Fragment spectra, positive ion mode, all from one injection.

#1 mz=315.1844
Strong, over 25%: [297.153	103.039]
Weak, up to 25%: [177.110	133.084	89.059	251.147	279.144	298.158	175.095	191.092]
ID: Likely magnesium adduct ion: MgC15H31O3S+. Eluted at 131 s.

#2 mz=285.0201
Strong, over 25%: [156.011	285.023]
Weak, up to 25%: [92.049	108.043	130.016	176.116	120.083	191.022	216.111	152.058]
ID: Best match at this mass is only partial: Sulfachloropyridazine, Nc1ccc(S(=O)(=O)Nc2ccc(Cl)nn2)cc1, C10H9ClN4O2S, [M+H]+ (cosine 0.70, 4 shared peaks). Candidate ion formulas, none certain: C10H10ClN4O2S+ 0.15. Eluted at 168 s.

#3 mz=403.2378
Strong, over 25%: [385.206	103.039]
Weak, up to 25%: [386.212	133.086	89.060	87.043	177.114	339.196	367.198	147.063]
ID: Likely magnesium adduct ion: MgC14H36N4O6Na+. Eluted at 152 s.

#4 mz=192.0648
Strong, over 25%: [146.059 [C9H8NO+ (loss of CH2O2)]	174.054 [C10H8NO2+ (loss of H2O)]	192.064 [precursor]]
Weak, up to 25%: [128.051	147.061	129.052	175.057	167.963	145.119	130.072]
ID: [M+H]+ of C10H9NO3; best candidate, uncertain: (2-oxo-2,3-dihydro-1H-indol-3-yl)acetic acid, O=C(O)CC1C(O)=Nc2ccccc21. This scan alone may not settle the call. Eluted at 147 s.
Ranked candidates for C10H9NO3 [M+H]+: (2-oxo-2,3-dihydro-1H-indol-3-yl)acetic acid, O=C(O)CC1C(O)=Nc2ccccc21 (56%); 5-hydroxyindole-3-acetic acid, O=C(O)Cc1c[nH]c2ccc(O)cc12 (4%); something else (40%)

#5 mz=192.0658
Strong, over 25%: [146.060 [C9H8NO+ (loss of CH2O2)]]
Weak, up to 25%: [174.055 [C10H8NO2+ (loss of H2O)]	128.048	192.067 [precursor]	132.043	147.058	174.982	129.052	188.077	146.023]
ID: [M+H]+ of C10H9NO3, probably (2-oxo-2,3-dihydro-1H-indol-3-yl)acetic acid, O=C(O)CC1C(O)=Nc2ccccc21. Likely class: Indoles and derivatives. This scan alone may not settle the call. Eluted at 145 s.
Ranked candidates for C10H9NO3 [M+H]+: (2-oxo-2,3-dihydro-1H-indol-3-yl)acetic acid, O=C(O)CC1C(O)=Nc2ccccc21 (73%); 4-hydroxy-1,2-dihydroquinoline-2-carboxylic acid, O=C(O)C1C=C(O)c2ccccc2N1 (3%); something else (24%)

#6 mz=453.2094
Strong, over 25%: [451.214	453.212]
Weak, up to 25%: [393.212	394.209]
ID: The ion is C18H38KO10+. Another ion of the same compound would help confirm this. Much of the strong signal is not assigned to this ion. Eluted at 157 s.

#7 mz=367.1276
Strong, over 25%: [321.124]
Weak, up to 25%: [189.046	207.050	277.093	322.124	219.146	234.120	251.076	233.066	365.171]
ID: Ion formula probably C18H18F3N2O3+. This scan alone may not settle the call. Eluted at 129 s.

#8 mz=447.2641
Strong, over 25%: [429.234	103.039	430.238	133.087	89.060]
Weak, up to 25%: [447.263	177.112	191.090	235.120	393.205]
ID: Small ions: 133.087 C6H13O3+, 103.039 C4H7O3+, 89.060 C4H9O2+. Eluted at 158 s.

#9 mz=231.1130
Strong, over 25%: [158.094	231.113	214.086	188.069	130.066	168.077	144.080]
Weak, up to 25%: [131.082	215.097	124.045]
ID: The ion is C13H15N2O2+. This scan alone may not settle the call. Eluted at 130 s.

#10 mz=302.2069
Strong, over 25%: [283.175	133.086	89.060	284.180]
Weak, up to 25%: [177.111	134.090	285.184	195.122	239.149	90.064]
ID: Likely magnesium adduct ion: MgC16H31O2Na+. Eluted at 130 s.

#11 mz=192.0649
Strong, over 25%: [146.060 [C9H8NO+ (loss of CH2O2)]]
Weak, up to 25%: [174.054 [C10H8NO2+ (loss of H2O)]	192.065 [precursor]	147.063	128.049 [C9H6N+ (loss of CH2O2 + H2O)]	167.119	175.058	116.962	165.973	129.053]
ID: [M+H]+ of C10H9NO3; best candidate, uncertain: (2-oxo-2,3-dihydro-1H-indol-3-yl)acetic acid, O=C(O)CC1C(O)=Nc2ccccc21. This scan alone may not settle the call. Eluted at 148 s.
Ranked candidates for C10H9NO3 [M+H]+: (2-oxo-2,3-dihydro-1H-indol-3-yl)acetic acid, O=C(O)CC1C(O)=Nc2ccccc21 (57%); 5-hydroxyindole-3-acetic acid, O=C(O)Cc1c[nH]c2ccc(O)cc12 (4%); something else (39%)

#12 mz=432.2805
Strong, over 25%: [415.254 [C18H39O10+ (loss of NH3)]	432.280 [precursor]	133.085 [C6H13O3+ (piece *CCOCCOCCO)]	89.060 [C4H9O2+ (piece *CCOCCO)]]
Weak, up to 25%: [416.257	177.112 [C8H17O4+ (piece *CCOCCOCCOCCO)]	221.138 [C10H21O5+ (piece *CCOCCOCCOCCOCCO)]	417.261	327.201	371.227]
ID: [M+NH4]+ of C18H38O10, probably Nonaethylene glycol, OCCOCCOCCOCCOCCOCCOCCOCCOCCO. Likely class: Organooxygen compounds. Eluted at 157 s.
Ranked candidates for C18H38O10 [M+NH4]+: Nonaethylene glycol, OCCOCCOCCOCCOCCOCCOCCOCCOCCO (87%); something else (13%)

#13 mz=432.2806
Strong, over 25%: [415.254 [C18H39O10+ (loss of NH3)]	432.281 [precursor]	133.086 [C6H13O3+ (piece *CCOCCOCCO)]]
Weak, up to 25%: [89.060 [C4H9O2+ (piece *CCOCCO)]	416.258	177.112 [C8H17O4+ (piece *CCOCCOCCOCCO)]	221.138 [C10H21O5+ (piece *CCOCCOCCOCCOCCO)]	417.261	371.226	327.201]
ID: [M+NH4]+ of C18H38O10, probably Nonaethylene glycol, OCCOCCOCCOCCOCCOCCOCCOCCOCCO. Likely class: Organooxygen compounds. Eluted at 156 s.
Ranked candidates for C18H38O10 [M+NH4]+: Nonaethylene glycol, OCCOCCOCCOCCOCCOCCOCCOCCOCCO (87%); something else (13%)

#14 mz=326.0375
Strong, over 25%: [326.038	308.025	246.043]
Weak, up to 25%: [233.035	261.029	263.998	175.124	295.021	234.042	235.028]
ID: [M+H]+ of C11H11N5O3S2, probably Urothion, CSc1c(C(O)CO)sc2nc3nc(N)[nH]c(=O)c3nc12. Eluted at 123 s.

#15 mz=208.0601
Strong, over 25%: [162.055 [C9H8NO2+ (loss of CH2O2)]	190.049 [C10H8NO3+ (loss of H2O)]]
Weak, up to 25%: [208.059 [precursor]	144.044 [C9H6NO+ (loss of CH2O2 + H2O)]	134.058	163.057	163.031	191.054	148.035	99.985]
ID: C10H10NO4+; most likely C10H9NO4 as [M+H]+. No structure assigned. This scan alone may not settle the call. Eluted at 125 s.

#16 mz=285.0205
Strong, over 25%: [156.011 [C6H6NO2S+ (piece *S(=O)(=O)c1ccc(N)cc1)]	285.018 [precursor]	108.045]
Weak, up to 25%: [92.048	130.015	116.069	158.005	221.067	97.099	115.079]
ID: [M+H]+ of C10H9ClN4O2S, probably Sulfachloropyridazine, Nc1ccc(S(=O)(=O)Nc2ccc(Cl)nn2)cc1. Likely class: Benzene and substituted derivatives. Eluted at 166 s.
Ranked candidates for C10H9ClN4O2S [M+H]+: Sulfachloropyridazine, Nc1ccc(S(=O)(=O)Nc2ccc(Cl)nn2)cc1 (85%); Sulfaclozine, Nc1ccc(S(=O)(=O)Nc2cncc(Cl)n2)cc1 (4%); something else (11%)

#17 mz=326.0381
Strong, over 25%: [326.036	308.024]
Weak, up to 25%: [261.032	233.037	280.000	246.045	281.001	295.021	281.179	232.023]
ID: Ion formula probably C11H12N5O3S2+. Eluted at 122 s.

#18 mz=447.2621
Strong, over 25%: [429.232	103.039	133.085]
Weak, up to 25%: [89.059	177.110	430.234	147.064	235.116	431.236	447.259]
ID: Small ions: 103.039 C4H7O3+, 89.059 C4H9O2+. Eluted at 158 s.

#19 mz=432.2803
Strong, over 25%: [415.253 [C18H39O10+ (loss of NH3)]	432.280 [precursor]	133.086 [C6H13O3+ (piece *CCOCCOCCO)]]
Weak, up to 25%: [89.060 [C4H9O2+ (piece *CCOCCO)]	177.112 [C8H17O4+ (piece *CCOCCOCCOCCO)]	416.257	221.137 [C10H21O5+ (piece *CCOCCOCCOCCOCCO)]	417.259	371.226	327.201]
ID: [M+NH4]+ of C18H38O10, probably Nonaethylene glycol, OCCOCCOCCOCCOCCOCCOCCOCCOCCO. Likely class: Organooxygen compounds. Eluted at 155 s.
Ranked candidates for C18H38O10 [M+NH4]+: Nonaethylene glycol, OCCOCCOCCOCCOCCOCCOCCOCCOCCO (87%); something else (13%)

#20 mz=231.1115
Strong, over 25%: [158.096 [C11H12N+ (loss of C2H3NO2)]	231.114 [precursor]	214.087 [C13H12NO2+ (loss of NH3)]]
Weak, up to 25%: [168.080 [C12H10N+ (loss of CH5NO2)]	188.068	143.073 [C10H9N+•]	130.067	159.097	144.082	185.106 [C12H13N2+ (loss of CH2O2)]]
ID: [M+H]+ of C13H14N2O2, probably Tetrahydroharman-3-carboxylic acid, CC1NC(C(=O)O)Cc2c1[nH]c1ccccc21. Likely class: Harmala alkaloids. Eluted at 131 s.
Ranked candidates for C13H14N2O2 [M+H]+: Tetrahydroharman-3-carboxylic acid, CC1NC(C(=O)O)Cc2c1[nH]c1ccccc21 (72%); something else (28%)

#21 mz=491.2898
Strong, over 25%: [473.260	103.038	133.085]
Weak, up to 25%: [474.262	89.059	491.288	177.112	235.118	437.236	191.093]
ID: Ion formula probably C28H44O5P+. The call may need more than this one scan. Eluted at 164 s.

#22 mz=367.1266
Strong, over 25%: [321.120 [C17H16F3N2O+ (loss of CH2O2)]]
Weak, up to 25%: [277.097 [C14H14FN2O3+ (loss of C4H4F2)]	251.079 [C13H10F3N2+ (loss of C5H8O3)]	189.042 [C10H7NO3+•]	233.070	207.053	322.131	252.089	365.184	136.075 [C8H10NO+]]
ID: C18H18F3N2O3+; most likely C18H17F3N2O3 as [M+H]+. No structure assigned. This scan alone may not settle the call. Eluted at 130 s.
Ranked candidates for C18H17F3N2O3 [M+H]+: Ridogrel, O=C(O)CCCCON=C(c1cccnc1)c1cccc(C(F)(F)F)c1 (25%); something else (75%)

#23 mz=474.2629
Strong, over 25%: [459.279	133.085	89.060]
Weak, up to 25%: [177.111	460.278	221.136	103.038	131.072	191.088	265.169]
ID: Small ions: 103.038 C4H7O3+, 89.060 C4H9O2+. Eluted at 165 s.

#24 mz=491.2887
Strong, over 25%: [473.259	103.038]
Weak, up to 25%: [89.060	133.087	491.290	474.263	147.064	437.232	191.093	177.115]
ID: Ion formula probably C28H44O5P+. The call may need more than this one scan. Eluted at 165 s.

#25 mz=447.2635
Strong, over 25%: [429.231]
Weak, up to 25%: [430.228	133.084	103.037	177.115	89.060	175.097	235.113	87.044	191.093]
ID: Small ions: 89.060 C4H9O2+, 87.044 C4H7O2+. Eluted at 160 s.

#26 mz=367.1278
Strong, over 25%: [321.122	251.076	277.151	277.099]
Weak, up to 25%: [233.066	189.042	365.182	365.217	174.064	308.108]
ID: Ion formula probably C20H19N2O5+. This scan alone may not settle the call. Eluted at 132 s.

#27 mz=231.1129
Strong, over 25%: [158.097 [C11H12N+ (loss of C2H3NO2)]	231.112 [precursor]	188.071 [C11H10NO2+ (loss of C2H5N)]	214.089	154.064	159.097]
Weak, up to 25%: [185.100	130.065 [C9H8N+ (loss of C4H7NO2)]	184.097	167.072 [C12H9N+•]]
ID: Tentatively Tetrahydroharman-3-carboxylic acid, CC1NC(C(=O)O)Cc2c1[nH]c1ccccc21 or a related isomer (C13H14N2O2, [M+H]+). Eluted at 143 s.
Ranked candidates for C13H14N2O2 [M+H]+: Tetrahydroharman-3-carboxylic acid, CC1NC(C(=O)O)Cc2c1[nH]c1ccccc21 (42%); CC1Cc2c([nH]c3ccccc23)C(C(=O)O)N1 (3%); something else (55%)

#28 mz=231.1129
Strong, over 25%: [158.097 [C11H12N+ (loss of C2H3NO2)]	231.112 [precursor]	214.086 [C13H12NO2+ (loss of NH3)]	168.081 [C12H10N+ (loss of CH5NO2)]]
Weak, up to 25%: [159.100	130.062	215.087	188.070 [C11H10NO2+ (loss of C2H5N)]	143.082	154.062]
ID: [M+H]+ of C13H14N2O2, probably Tetrahydroharman-3-carboxylic acid, CC1NC(C(=O)O)Cc2c1[nH]c1ccccc21. Likely class: Harmala alkaloids. This scan alone may not settle the call. Eluted at 131 s.
Ranked candidates for C13H14N2O2 [M+H]+: Tetrahydroharman-3-carboxylic acid, CC1NC(C(=O)O)Cc2c1[nH]c1ccccc21 (77%); something else (23%)

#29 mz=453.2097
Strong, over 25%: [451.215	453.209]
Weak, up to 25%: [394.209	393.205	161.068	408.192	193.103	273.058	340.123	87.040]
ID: The ion is C18H38KO10+. Another ion of the same compound would help confirm this. Much of the strong signal is not assigned to this ion. Eluted at 156 s.

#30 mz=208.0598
Strong, over 25%: [162.055 [C9H8NO2+ (loss of CH2O2)]	190.051	208.061 [precursor]]
Weak, up to 25%: [163.058	148.039 [C8H6NO2+ (loss of C2H4O2)]	191.049	134.062	144.045	159.112	147.085]
ID: C10H10NO4+; most likely C10H9NO4 as [M+H]+. No structure assigned. This scan alone may not settle the call. Eluted at 123 s.

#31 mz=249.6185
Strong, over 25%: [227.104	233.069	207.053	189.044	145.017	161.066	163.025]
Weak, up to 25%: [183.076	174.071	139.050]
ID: No annotation. Eluted at 162 s.

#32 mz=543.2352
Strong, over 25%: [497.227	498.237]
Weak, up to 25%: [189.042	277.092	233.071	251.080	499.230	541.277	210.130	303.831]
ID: Losses from the precursor: CH2O2 to 497.227. Eluted at 164 s.

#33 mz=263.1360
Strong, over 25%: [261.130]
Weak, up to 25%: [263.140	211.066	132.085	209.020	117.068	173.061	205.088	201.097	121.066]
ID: Ion formula probably C12H20N2NaO3+. Another ion of the same compound would help confirm this. Eluted at 110 s.

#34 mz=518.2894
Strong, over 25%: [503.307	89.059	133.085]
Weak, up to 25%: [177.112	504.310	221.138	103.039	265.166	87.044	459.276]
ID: Small ions: 103.039 C4H7O3+, 89.059 C4H9O2+. Eluted at 170 s.

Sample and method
Sample origin: Homo sapiens
Acquired on: maXis impact HD
Extract: 90% ethanol-water
Material: stool (fecal swab)
Method: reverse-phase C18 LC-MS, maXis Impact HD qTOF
Data set: American Gut Phase 1 - Metabolomics
Tags: human, stool, fecal, metabolome
